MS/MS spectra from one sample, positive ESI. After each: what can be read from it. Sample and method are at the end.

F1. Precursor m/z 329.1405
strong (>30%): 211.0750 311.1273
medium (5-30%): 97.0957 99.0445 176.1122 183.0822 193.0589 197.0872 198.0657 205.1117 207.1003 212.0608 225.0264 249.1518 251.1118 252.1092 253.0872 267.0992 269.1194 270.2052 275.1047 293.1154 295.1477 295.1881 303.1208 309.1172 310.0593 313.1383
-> C19H21O5+; most likely C19H20O5 as [M+H]+. No structure assigned. A better scan would help confirm this. Eluted at 3.2 min.
Peak formulas, by exact mass: 311.1273 C19H19O4+ (H2O lost); 303.1208 C17H19O5+ (C2H2 lost); 293.1154 C19H17O3+ (2 H2O lost); 275.1047 C19H15O2+ (3 H2O lost); 267.0992 C17H15O3+ (C2H6O2 lost); 253.0872 C16H13O3+ (C3H8O2 lost); 211.0750 C14H11O2+ (C5H10O3 lost); 207.1003 C12H15O3+ (C7H6O2 lost); 99.0445 C5H7O2+

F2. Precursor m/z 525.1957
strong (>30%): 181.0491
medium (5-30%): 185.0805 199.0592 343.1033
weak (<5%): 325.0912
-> C25H33O12+; most likely C25H32O12 as [M+H]+. No structure assigned. Eluted at 3.2 min.
Peak formulas, by exact mass: 343.1033 C15H19O9+ (C10H14O3 lost); 325.0912 C15H17O8+; 199.0592 C9H11O5+; 185.0805 C9H13O4+; 181.0491 C9H9O4+
Chance of each structure for C25H32O12 [M+H]+: COc1cc(C(=O)OCC2OC(Oc3cc(C)c(O)cc3C(C)CO)C(O)C(O)C2O)cc(OC)c1O (in silico) (7%); COc1cc(CCCO)ccc1OC1OC(COC(=O)c2cc(OC)c(O)c(OC)c2)C(O)C(O)C1O (in silico) (4%); not listed (89%)

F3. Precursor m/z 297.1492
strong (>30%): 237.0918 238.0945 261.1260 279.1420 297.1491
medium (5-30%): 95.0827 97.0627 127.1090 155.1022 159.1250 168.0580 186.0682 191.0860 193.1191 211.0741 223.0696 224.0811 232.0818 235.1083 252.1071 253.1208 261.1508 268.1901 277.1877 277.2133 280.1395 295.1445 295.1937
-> Ion formula probably C19H21O3+. Eluted at 3.2 min.

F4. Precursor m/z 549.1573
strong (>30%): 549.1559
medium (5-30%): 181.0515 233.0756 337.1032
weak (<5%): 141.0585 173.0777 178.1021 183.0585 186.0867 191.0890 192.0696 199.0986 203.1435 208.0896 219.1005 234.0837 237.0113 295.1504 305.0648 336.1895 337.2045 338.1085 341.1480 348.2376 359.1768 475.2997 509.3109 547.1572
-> Ion formula probably C24H30NaO13+. A better scan would help confirm this. Eluted at 3.3 min.

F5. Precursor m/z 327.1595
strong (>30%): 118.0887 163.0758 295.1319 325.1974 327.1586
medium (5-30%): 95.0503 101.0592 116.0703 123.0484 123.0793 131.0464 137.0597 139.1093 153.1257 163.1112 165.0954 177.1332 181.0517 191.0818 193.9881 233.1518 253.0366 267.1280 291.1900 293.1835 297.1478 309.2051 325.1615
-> Ion formula probably C20H23O4+. Much of the strong signal is not assigned to this ion. Eluted at 3.3 min.

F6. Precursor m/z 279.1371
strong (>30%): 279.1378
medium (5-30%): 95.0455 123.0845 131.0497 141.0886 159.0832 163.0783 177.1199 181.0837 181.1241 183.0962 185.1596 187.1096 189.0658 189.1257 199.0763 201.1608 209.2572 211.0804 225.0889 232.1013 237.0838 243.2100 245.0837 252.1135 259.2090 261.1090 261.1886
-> Ion formula probably C19H19O2+. A better scan would help confirm this. Much of the strong signal is not assigned to this ion. Eluted at 3.3 min.

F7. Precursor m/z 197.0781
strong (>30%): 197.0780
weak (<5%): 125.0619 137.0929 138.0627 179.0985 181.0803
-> Ion formula probably C8H14NaO4+. A better scan would help confirm this. Eluted at 3.3 min.

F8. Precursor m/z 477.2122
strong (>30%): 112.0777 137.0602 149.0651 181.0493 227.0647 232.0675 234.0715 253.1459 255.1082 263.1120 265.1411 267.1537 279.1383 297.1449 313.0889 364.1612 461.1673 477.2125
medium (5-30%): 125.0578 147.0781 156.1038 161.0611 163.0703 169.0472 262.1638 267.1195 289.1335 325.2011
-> Ion formula probably C25H33O9+. A better scan would help confirm this. Eluted at 3.3 min.

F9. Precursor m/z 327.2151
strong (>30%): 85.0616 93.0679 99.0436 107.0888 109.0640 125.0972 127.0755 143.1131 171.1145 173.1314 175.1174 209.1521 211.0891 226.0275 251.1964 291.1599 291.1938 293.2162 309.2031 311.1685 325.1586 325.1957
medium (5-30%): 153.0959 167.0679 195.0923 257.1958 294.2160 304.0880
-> Ion formula probably C18H31O5+. Much of the strong signal is not assigned to this ion. Eluted at 3.3 min.

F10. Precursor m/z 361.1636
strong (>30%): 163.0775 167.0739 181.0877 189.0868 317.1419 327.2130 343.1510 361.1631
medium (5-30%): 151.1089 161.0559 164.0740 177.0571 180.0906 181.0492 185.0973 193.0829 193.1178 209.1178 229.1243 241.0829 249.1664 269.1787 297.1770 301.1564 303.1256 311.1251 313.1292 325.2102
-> Ion formula probably C20H25O6+. A better scan would help confirm this. Much of the strong signal is not assigned to this ion. Eluted at 3.4 min.

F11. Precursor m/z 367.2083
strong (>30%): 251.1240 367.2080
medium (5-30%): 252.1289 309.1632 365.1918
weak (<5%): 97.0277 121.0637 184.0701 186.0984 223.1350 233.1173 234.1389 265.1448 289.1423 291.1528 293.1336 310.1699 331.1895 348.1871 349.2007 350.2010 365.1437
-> Ion formula probably C18H32NaO6+. Eluted at 3.4 min.
Peak formulas, by exact mass: 367.2080 precursor; 349.2007 C18H30NaO5+ (H2O lost); 293.1336 C14H22NaO5+ (C4H10O lost); 265.1448 C15H21O4+ (C3H11NaO2 lost); 251.1240 C12H20NaO4+ (C6H12O2 lost); 121.0637 C8H9O+; 97.0277 C5H5O2+

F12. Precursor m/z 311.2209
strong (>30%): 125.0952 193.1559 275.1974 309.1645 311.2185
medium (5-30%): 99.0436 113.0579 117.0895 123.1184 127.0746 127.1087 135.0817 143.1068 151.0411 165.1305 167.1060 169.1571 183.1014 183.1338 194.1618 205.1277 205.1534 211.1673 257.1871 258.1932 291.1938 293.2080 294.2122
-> Ion formula probably C18H31O4+. Much of the strong signal is not assigned to this ion. Eluted at 3.4 min.

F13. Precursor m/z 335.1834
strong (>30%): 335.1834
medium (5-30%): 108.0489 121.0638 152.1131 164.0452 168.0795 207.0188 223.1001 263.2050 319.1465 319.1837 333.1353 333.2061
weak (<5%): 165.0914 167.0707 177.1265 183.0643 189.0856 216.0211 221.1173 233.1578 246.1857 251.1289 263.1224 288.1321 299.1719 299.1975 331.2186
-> Ion formula probably C19H27O5+. A better scan would help confirm this. Eluted at 3.4 min.

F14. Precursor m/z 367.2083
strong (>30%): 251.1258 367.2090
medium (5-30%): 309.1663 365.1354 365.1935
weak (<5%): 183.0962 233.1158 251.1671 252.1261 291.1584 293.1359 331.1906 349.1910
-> Ion formula probably C18H32NaO6+. Eluted at 3.4 min.
Peak formulas, by exact mass: 367.2090 precursor; 309.1663 C15H26NaO5+ (C3H6O lost); 293.1359 C14H22NaO5+ (C4H10O lost); 251.1258 C12H20NaO4+ (C6H12O2 lost); 233.1158 C12H18NaO3+ (C6H14O3 lost)

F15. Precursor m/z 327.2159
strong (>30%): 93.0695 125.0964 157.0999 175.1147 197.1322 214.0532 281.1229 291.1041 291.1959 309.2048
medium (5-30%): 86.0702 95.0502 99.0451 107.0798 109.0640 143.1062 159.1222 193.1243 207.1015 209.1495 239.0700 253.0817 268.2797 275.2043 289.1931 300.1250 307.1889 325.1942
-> Ion formula probably C18H31O5+. Much of the strong signal is not assigned to this ion. Eluted at 3.4 min.

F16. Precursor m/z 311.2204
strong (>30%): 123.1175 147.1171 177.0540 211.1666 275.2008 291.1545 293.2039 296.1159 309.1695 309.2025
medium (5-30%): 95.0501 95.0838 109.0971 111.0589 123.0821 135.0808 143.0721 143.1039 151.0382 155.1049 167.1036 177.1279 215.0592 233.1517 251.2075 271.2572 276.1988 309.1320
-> Ion formula probably C18H31O4+. Much of the strong signal is not assigned to this ion. Eluted at 3.4 min.

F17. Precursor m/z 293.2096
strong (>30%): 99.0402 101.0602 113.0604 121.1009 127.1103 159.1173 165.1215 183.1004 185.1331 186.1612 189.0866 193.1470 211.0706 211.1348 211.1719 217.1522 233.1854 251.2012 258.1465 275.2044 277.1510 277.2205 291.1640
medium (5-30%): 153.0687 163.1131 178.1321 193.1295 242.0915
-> Ion formula probably C18H29O3+. Eluted at 3.4 min.

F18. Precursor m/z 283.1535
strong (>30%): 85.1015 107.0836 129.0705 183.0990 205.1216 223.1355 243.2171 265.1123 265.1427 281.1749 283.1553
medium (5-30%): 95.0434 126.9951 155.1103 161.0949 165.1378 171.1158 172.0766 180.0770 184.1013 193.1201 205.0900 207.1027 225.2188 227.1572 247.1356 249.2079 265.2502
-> C15H23O5+; most likely C15H22O5 as [M+H]+. No structure assigned. Much of the strong signal is not assigned to this ion. Eluted at 3.4 min.

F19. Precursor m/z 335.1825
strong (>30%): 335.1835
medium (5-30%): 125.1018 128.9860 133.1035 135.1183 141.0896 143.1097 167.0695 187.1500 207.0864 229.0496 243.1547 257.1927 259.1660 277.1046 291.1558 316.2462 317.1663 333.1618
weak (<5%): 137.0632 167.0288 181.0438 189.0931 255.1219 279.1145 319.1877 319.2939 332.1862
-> Ion formula probably C19H27O5+. A better scan would help confirm this. Eluted at 3.4 min.

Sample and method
Instrument: maXis
Sample metadata: run type: blank
Dataset: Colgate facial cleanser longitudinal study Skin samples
